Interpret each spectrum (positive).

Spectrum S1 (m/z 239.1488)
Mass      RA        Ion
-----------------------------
221.117   13
221.080   9
207.101   8
193.122   10
179.106   8
177.112   9
151.097   12        C6H15O4+ (loss of C4H8O2)
133.085   70        C6H13O3+
107.070   11        C4H11O3+
89.059    100       C4H9O2+
Interpretation: Tentatively pentaethylene glycol, OCCOCCOCCOCCOCCO or a related isomer (C10H22O6, [M+H]+). This scan alone may not settle the call. Estimated probability 0.54. Observed at 5.7 min.
Possible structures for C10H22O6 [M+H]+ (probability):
pentaethylene glycol, OCCOCCOCCOCCOCCO 46%
other 54%

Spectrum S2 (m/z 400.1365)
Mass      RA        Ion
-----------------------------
400.135   11        C19H23NNaO7+ precursor
372.156   5
239.090   27        C12H15O5+
238.083   13        C13H13NNaO2+
216.101   100       C13H14NO2+
201.033   5
185.042   44        C6H10NaO5+
157.834   6
141.111   6
135.822   8
Interpretation: C19H23NNaO7+; most likely C19H23NO7 as [M+Na]+. No structure assigned. Estimated probability 0.82. Observed at 5.8 min.

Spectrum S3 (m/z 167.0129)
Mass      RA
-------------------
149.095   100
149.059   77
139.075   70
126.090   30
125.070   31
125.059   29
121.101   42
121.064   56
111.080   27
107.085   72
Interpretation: Reads as inorganic or metal-containing ion. This scan alone may not settle the call. Estimated probability 0.78. Observed at 5.8 min.

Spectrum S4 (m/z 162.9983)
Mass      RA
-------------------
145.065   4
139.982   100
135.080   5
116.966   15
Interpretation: Reads as inorganic or metal-containing ion. Estimated probability 0.80. Observed at 5.8 min.

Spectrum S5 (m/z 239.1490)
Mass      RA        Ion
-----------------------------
239.145   39        C10H23O6+ precursor
221.117   14
207.101   8
193.123   8
179.106   12
179.070   9
151.096   10        C6H15O4+ (loss of C4H8O2)
133.085   63        C6H13O3+
107.070   8         C4H11O3+
89.059    100       C4H9O2+
Interpretation: Ion formula probably C10H23O6+. May be an in-source fragment. Estimated probability 0.86. Observed at 5.9 min.

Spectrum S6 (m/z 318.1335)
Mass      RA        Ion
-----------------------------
318.132   100       C17H20NO5+ precursor
302.893   3
290.101   66        C15H16NO5+ (loss of C2H4)
272.091   19        C15H14NO4+ (loss of C2H6O)
219.919   3
208.964   2
166.029   2
163.098   8         C10H13NO+•
62.953    2
54.930    3
Interpretation: C17H20NO5+; most likely C17H19NO5 as [M+H]+. No structure assigned. Estimated probability 0.83. Observed at 5.9 min.

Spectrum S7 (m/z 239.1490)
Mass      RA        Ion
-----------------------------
239.146   49        C10H23O6+ precursor
221.114   21
221.095   8
193.123   11
179.107   13
179.070   8
177.112   8
133.085   75        C6H13O3+
107.070   10        C4H11O3+
89.059    100       C4H9O2+
Interpretation: Ion formula probably C10H23O6+. May be an in-source fragment. Estimated probability 0.82. Observed at 5.9 min.

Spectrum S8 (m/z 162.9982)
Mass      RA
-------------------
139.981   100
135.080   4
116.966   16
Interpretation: Reads as inorganic or metal-containing ion. Estimated probability 0.80. Observed at 6.0 min.

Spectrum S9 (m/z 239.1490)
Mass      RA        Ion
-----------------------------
239.146   33        C10H23O6+ precursor
221.118   18
211.112   10
193.122   12
179.107   12
179.070   9
151.096   9         C6H15O4+ (*OCCOCCOCCO)
133.085   68        C6H13O3+ (*CCOCCOCCO)
107.070   15        C4H11O3+ (*OCCOCCO)
89.059    100       C4H9O2+ (*CCOCCO)
Interpretation: Likely pentaethylene glycol, OCCOCCOCCOCCOCCO (C10H22O6, [M+H]+). Likely class: Organooxygen compounds. This scan alone may not settle the call. Estimated probability 0.85. Observed at 6.1 min.
Possible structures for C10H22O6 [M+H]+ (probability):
pentaethylene glycol, OCCOCCOCCOCCOCCO 85%
other 15%

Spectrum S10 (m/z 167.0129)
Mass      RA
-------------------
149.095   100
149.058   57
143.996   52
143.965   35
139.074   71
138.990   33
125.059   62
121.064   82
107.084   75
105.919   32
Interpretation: Reads as inorganic or metal-containing ion. This scan alone may not settle the call. Estimated probability 0.77. Observed at 6.2 min.

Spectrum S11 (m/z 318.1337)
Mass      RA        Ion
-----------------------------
318.132   100       C17H20NO5+ precursor
290.101   79        C15H16NO5+ (loss of C2H4)
272.091   21        C15H14NO4+ (loss of C2H6O)
250.282   4
226.035   5
214.754   5
163.098   9         C10H13NO+•
157.066   4
97.959    4
88.941    5
Interpretation: Ion formula probably C17H20NO5+. Estimated probability 0.54. Observed at 6.2 min.
Possible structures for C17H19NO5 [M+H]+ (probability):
CCOC(=O)c1c(C)nc(C)c(C(=O)OCC)c1-c1ccco1 29%
CCOC(=O)c1c(OC)c(-c2ccc(OC)cc2)cn(C)c1=O 3%
other 68%

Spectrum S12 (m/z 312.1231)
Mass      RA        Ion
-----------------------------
312.122   40        C18H18NO4+ precursor
284.091   100       C16H14NO4+ (loss of C2H4)
266.081   17        C16H12NO3+ (loss of C2H6O)
Interpretation: C18H18NO4+; most likely C18H17NO4 as [M+H]+. No structure assigned. This scan alone may not settle the call. Estimated probability 0.91. Observed at 6.6 min.
Possible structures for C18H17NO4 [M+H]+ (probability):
CCOC(=O)c1cc2c(n(-c3ccccc3)c1=O)CCCC2=O 7%
CCOC(=O)c1cc2c(=O)c3c(C)cc(C)cc3oc2nc1C 5%
other 88%

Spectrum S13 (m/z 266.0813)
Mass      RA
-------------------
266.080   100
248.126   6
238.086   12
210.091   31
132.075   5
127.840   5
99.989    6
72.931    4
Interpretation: Ion formula probably C16H12NO3+. Observed at 6.6 min.

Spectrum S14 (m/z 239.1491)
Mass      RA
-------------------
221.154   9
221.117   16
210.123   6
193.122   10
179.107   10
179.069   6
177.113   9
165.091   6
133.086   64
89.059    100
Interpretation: Low-mass fragments fit 133.086 C6H13O3+, 89.059 C4H9O2+. Possible markers: 133.086 (polyethylene glycol unit), 89.059 (polyethylene glycol unit). Formula candidates: C10H23O6+ (39% of fragment height). Observed at 6.8 min.

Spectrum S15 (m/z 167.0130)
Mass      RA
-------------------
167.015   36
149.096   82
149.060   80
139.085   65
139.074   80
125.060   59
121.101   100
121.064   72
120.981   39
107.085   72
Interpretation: Reads as inorganic or metal-containing ion. This scan alone may not settle the call. Estimated probability 0.77. Observed at 6.8 min.

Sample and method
Acquired on: LTQ Orbitrap Elite
Run type: pooled QC
Dataset: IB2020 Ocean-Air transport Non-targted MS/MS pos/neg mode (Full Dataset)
